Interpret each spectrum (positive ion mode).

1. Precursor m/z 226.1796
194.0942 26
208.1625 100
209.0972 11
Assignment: Ion formula C13H24NO2+; adduct and structure open. This ion alone may not settle the call. Much of the strong signal is not assigned to this ion. Retention time: 192 s.

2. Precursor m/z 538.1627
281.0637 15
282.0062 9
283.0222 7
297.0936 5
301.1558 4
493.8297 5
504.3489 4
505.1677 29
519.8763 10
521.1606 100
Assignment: Ranked ion formulas (unconfirmed): C27H28N3O7S+, score 0.11. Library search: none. Retention time: 59 s.

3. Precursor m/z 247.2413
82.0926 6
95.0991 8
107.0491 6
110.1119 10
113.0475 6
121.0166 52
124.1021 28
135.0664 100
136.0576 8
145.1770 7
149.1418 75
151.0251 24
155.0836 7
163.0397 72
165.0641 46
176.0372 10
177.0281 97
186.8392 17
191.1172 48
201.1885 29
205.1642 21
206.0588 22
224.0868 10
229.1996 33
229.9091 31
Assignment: Tentative composition C18H31+. Possibly formed in the source. Much of the strong signal is not assigned to this ion. Retention time: 116 s.

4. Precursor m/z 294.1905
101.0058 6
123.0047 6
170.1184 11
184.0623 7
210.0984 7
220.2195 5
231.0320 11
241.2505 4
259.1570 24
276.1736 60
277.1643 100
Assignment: Tentative composition C13H28NO6+. This ion alone may not settle the call. Retention time: 254 s.

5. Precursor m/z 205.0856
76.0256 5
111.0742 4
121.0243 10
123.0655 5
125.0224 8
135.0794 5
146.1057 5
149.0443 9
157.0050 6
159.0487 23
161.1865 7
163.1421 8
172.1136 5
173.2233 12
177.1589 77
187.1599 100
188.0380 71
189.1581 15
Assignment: Ion formula C12H13O3+; adduct and structure open. This scan alone may not settle the call. Much of the strong signal is not assigned to this ion. Retention time: 162 s.

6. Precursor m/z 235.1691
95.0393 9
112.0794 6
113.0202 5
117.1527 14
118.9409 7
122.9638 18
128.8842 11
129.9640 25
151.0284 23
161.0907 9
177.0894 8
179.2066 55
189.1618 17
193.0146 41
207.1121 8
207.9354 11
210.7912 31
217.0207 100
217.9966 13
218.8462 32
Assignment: Tentative composition C15H23O2+. This scan alone may not settle the call. Much of the strong signal is not assigned to this ion. Retention time: 74 s.

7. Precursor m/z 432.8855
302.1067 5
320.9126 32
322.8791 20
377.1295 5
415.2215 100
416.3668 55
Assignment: Likely inorganic or metal-containing ion. This scan alone may not settle the call. Retention time: 223 s.

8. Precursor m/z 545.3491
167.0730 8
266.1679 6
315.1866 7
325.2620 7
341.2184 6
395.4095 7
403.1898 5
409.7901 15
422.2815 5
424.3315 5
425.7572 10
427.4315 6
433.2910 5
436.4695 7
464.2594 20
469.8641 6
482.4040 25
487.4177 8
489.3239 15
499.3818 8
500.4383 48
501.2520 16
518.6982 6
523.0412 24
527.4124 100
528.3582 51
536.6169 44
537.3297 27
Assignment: Tentative composition C31H50N2O4P+. This ion alone may not settle the call. Much of the strong signal is not assigned to this ion. Retention time: 167 s.

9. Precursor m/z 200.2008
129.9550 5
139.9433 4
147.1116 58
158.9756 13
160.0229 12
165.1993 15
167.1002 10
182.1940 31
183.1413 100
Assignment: Tentative composition C12H26NO+. This scan alone may not settle the call. Much of the strong signal is not assigned to this ion. Retention time: 145 s.

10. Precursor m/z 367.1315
114.0370 5 C5H8NS+
116.0704 6 C5H10NO2+
160.0425 100 C6H10NO2S+ (*C1NC(C(=O)O)C(C)(C)S1)
176.0704 7 C10H10NO2+
200.0374 6 C8H10NO3S+
203.0815 5 C11H11N2O2+
208.0967 7 C11H14NO3+ (*C(NC(=O)Cc1ccccc1)C(=O)OC)
217.0640 47
220.0425 19 C11H10NO2S+
232.0635 5 C9H14NO4S+ (*C(C(=O)OC)C1NC(C(=O)O)C(C)(C)S1)
234.0581 8 C12H12NO2S+
317.0950 5 C16H17N2O3S+
335.1057 27 C16H19N2O4S+
Assignment: [M+H]+ of C17H22N2O5S, probably COC(=O)C(NC(=O)Cc1ccccc1)C1NC(C(=O)O)C(C)(C)S1. Class: Carboxylic acids and derivatives. Retention time: 165 s.
Candidates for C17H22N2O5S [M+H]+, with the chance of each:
- COC(=O)C(NC(=O)Cc1ccccc1)C1NC(C(=O)O)C(C)(C)S1 (0.72)
- not listed (0.28)

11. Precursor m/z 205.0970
93.8943 5
101.8730 5
139.0154 5
143.8780 5
146.0603 16 C9H8NO+
149.0597 100 C9H9O2+
150.9425 5
159.1169 19
163.1118 37
165.8194 5
174.1942 5
177.0550 7
177.0906 19
177.1269 7
187.1129 13
187.1468 5
188.0173 5
188.0705 70 C11H10NO2+
Assignment: [M+H]+ of C11H12N2O2, probably Tryptophan, NC(Cc1c[nH]c2ccccc12)C(=O)O. Class: Indoles and derivatives. This scan alone may not settle the call. Retention time: 238 s.
Candidates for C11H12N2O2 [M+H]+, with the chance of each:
- Tryptophan, NC(Cc1c[nH]c2ccccc12)C(=O)O (0.77)
- not listed (0.23)

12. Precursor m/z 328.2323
98.9839 5
133.0857 85 C6H13O3+
177.1119 30 C8H17O4+
195.1223 6 C8H19O5+
239.1482 11 C10H23O6+
283.1745 100 C12H27O7+
328.2318 5 precursor
Assignment: Ion C14H34NO7+, likely [M+NH4]+ of C14H30O7; structure open. Class: Organooxygen compounds. Retention time: 178 s.
Candidates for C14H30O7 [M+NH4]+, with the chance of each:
- CCOCCOCCOCCOCCOCCOCCO (0.47)
- not listed (0.53)

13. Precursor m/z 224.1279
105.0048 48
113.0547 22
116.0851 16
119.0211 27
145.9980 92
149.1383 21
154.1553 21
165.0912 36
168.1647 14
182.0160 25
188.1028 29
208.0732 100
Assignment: Tentative composition C12H18NO3+. This scan alone may not settle the call. Retention time: 104 s.

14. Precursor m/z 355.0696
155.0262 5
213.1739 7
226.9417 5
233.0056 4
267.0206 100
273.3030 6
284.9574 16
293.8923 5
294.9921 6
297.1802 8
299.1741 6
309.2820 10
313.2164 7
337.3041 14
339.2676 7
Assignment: Likely siloxane background ion. This scan alone may not settle the call. Retention time: 134 s.

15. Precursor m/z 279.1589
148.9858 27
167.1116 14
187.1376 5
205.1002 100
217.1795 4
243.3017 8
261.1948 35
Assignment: Tentative composition C16H23O4+. This scan alone may not settle the call. Retention time: 138 s.

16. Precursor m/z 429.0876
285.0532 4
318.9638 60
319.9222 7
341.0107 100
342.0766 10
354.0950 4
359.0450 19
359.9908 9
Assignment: Likely siloxane background ion. This scan alone may not settle the call. Retention time: 116 s.

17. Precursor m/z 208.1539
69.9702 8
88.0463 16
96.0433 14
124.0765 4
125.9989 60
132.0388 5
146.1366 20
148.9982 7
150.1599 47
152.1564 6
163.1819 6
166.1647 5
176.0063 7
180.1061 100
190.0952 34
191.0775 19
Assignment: Tentative composition C9H22NO4+. This scan alone may not settle the call. Much of the strong signal is not assigned to this ion. Retention time: 194 s.

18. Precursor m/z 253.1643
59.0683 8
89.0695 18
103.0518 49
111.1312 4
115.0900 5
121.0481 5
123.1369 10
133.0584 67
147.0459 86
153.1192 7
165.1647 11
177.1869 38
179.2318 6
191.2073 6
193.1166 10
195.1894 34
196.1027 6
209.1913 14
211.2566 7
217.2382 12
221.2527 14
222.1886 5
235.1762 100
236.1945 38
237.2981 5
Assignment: Ion formula C11H25O6+; adduct and structure open. This scan alone may not settle the call. Much of the strong signal is not assigned to this ion. Retention time: 232 s.

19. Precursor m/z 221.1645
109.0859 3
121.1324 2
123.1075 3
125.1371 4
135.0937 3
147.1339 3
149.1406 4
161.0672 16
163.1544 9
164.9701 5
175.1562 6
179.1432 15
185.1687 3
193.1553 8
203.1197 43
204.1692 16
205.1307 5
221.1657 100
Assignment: Tentative composition C13H21N2O+. Retention time: 264 s.

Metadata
Sample origin: Homo sapiens
Mass spectrometer: LTQ Orbitrap Velos
Preparation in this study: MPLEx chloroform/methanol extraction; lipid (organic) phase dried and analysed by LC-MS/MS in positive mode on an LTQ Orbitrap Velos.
Time: 7 hours
Material: Calu-3 2B4 cells
Treatment: MERS-CoV delta4b mutant infection
Method: lipidomics, positive mode
Dataset: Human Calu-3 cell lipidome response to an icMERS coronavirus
